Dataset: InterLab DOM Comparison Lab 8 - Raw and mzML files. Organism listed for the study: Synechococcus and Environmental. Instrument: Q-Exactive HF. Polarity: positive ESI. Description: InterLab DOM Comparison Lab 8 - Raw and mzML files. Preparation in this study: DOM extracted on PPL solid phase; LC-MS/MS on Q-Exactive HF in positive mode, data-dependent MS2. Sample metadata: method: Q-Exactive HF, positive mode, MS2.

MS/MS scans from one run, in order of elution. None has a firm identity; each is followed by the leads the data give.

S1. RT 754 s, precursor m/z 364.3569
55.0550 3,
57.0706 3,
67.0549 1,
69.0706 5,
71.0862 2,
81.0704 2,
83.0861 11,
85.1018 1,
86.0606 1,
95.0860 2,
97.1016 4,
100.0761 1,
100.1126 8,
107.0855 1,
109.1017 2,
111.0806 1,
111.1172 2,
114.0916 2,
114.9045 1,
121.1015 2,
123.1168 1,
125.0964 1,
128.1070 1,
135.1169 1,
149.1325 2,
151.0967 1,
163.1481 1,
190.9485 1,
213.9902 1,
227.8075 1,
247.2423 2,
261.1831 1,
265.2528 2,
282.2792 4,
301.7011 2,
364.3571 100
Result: Likely formula C24H45NO ([M+H]+, ion C24H46NO+). Estimated probability 0.71.
Peak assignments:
55.0550 C4H7+
57.0706 C4H9+
67.0549 C5H7+
69.0706 C5H9+
71.0862 C5H11+
81.0704 C6H9+
83.0861 C6H11+
85.1018 C6H13+
86.0606 C4H8NO+
95.0860 C7H11+
97.1016 C7H13+
100.0761 C5H10NO+
100.1126 C6H14N+
107.0855 C8H11+
109.1017 C8H13+
111.0806 C7H11O+
111.1172 C8H15+
114.0916 C6H12NO+
121.1015 C9H13+
123.1168 C9H15+
125.0964 C8H13O+
128.1070 C7H14NO+
135.1169 C10H15+
149.1325 C11H17+
163.1481 C12H19+
247.2423 C18H31+
265.2528 C18H33O+
282.2792 C18H36NO+
364.3571 precursor

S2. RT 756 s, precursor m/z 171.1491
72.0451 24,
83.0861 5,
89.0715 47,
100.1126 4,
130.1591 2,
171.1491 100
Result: Likely formula C9H18N2O ([M+H]+, ion C9H19N2O+). Estimated probability 0.90.
Peak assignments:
72.0451 C3H6NO+
83.0861 C6H11+
89.0715 C3H9N2O+
100.1126 C6H14N+
171.1491 precursor
Ranked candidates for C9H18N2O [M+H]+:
3-Cyclohexyl-1,1-dimethylurea, CN(C)C(=O)NC1CCCCC1 (28%)
other (72%)

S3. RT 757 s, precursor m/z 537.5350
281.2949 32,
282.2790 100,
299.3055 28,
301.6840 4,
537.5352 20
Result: [M+H]+ of C34H68N2O2; probably N-[2-(hexadecanoylamino)ethyl]hexadecanamide, CCCCCCCCCCCCCCCC(=O)NCCNC(=O)CCCCCCCCCCCCCCC or a near isomer. Likely class: Fatty Acyls. Estimated probability 0.72.
Peak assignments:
281.2949 C18H37N2+
282.2790 C18H36NO+
299.3055 C18H39N2O+
537.5352 precursor
Ranked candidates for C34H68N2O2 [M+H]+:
N-[2-(hexadecanoylamino)ethyl]hexadecanamide, CCCCCCCCCCCCCCCC(=O)NCCNC(=O)CCCCCCCCCCCCCCC (72%)
2-hexyl-N-[2-(2-hexyldecanoylamino)ethyl]decanamide, CCCCCCCCC(CCCCCC)C(=O)NCCNC(=O)C(CCCCCC)CCCCCCCC (4%)
other (24%)

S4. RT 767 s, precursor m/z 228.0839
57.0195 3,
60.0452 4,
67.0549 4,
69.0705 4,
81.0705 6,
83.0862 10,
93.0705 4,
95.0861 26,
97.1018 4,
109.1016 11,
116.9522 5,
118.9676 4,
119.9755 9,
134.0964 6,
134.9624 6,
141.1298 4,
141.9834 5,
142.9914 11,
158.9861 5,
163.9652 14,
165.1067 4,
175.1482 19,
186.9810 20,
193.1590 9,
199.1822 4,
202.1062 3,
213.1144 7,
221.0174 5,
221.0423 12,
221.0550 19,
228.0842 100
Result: Low-mass fragments fit 69.0705 C5H9+, 67.0549 C5H7+.

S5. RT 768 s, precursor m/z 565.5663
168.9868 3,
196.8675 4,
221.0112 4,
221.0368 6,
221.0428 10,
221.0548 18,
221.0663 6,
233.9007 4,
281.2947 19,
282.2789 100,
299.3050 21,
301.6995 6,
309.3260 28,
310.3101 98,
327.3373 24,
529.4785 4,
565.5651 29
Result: [M+H]+ of C36H72N2O2; probably N-[2-(hexadecanoylamino)ethyl]octadecanamide, CCCCCCCCCCCCCCCCCC(=O)NCCNC(=O)CCCCCCCCCCCCCCC or a near isomer.

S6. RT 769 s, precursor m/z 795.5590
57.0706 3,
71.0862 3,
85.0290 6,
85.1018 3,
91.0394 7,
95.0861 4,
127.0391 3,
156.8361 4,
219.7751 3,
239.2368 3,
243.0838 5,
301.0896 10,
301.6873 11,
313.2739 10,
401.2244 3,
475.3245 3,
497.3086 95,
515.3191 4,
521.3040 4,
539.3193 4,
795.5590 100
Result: Likely formula C43H80O11 ([M+Na]+, ion C43H80NaO11+). Estimated probability 0.88.
Peak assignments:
85.0290 C4H5O2+
91.0394 C3H7O3+
95.0861 C7H11+
243.0838 C9H16NaO6+
301.0896 C11H18NaO8+
313.2739 C19H37O3+
497.3086 C25H46NaO8+
515.3191 C25H48NaO9+
539.3193 C27H48NaO9+
795.5590 precursor

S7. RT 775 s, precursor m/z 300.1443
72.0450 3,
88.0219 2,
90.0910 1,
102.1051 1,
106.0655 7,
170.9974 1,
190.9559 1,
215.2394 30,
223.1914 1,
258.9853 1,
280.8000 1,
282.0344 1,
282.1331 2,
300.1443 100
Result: Best ion formula, uncertain: C14H22NO6+. A better scan would help confirm this.

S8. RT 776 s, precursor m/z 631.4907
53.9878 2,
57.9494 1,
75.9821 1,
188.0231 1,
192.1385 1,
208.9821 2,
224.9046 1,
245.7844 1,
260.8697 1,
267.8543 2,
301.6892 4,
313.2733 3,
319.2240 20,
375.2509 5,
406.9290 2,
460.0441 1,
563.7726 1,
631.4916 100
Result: Best ion formula, uncertain: C37H68NaO6+.
Peak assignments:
319.2240 C18H32NaO3+
375.2509 C21H36NaO4+
631.4916 precursor
